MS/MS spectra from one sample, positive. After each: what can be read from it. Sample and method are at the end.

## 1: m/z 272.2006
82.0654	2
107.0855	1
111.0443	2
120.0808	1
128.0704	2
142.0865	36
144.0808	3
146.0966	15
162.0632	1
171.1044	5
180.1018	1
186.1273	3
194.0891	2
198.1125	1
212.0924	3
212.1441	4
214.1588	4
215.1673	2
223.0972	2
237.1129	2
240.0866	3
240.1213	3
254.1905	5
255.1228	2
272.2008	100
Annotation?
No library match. No confident formula. Low-mass fragments fit 146.0966 C10H12N+, 144.0808 C10H10N+, 82.0654 C5H8N+. Elutes at 5.7 min.

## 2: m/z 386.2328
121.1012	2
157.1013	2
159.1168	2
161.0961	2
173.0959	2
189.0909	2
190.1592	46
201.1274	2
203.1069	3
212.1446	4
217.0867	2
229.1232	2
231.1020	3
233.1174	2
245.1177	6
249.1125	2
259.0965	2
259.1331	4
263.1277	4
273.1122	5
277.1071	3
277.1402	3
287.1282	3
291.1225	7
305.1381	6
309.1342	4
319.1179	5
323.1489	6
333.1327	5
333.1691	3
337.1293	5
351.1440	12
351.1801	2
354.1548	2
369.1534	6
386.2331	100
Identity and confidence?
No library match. No confident formula. Elutes at 5.7 min.

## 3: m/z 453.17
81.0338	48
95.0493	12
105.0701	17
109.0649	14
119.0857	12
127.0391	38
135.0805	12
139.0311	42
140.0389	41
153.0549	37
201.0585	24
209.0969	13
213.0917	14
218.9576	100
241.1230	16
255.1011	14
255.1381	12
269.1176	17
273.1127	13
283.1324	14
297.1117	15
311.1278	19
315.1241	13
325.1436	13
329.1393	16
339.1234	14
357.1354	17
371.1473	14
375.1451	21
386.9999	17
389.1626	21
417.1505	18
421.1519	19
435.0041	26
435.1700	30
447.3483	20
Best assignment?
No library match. No confident formula. Low-mass fragments fit 153.0549 C8H9O3+, 135.0805 C9H11O+, 127.0391 C6H7O3+, 119.0857 C9H11+, 109.0649 C7H9O+, 105.0701 C8H9+, 95.0493 C6H7O+, 81.0338 C5H5O+. Elutes at 5.3 min.

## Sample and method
Source given for the study: environmental samples
Instrument: Q Exactive
Sample metadata: latitude and longitude as deposited: 34.85 N, 121.48 W; method: C18 reverse phase, positive ESI, Q Exactive; material: seawater dissolved organic matter; extract: PPL solid-phase extraction, methanol elution
Study: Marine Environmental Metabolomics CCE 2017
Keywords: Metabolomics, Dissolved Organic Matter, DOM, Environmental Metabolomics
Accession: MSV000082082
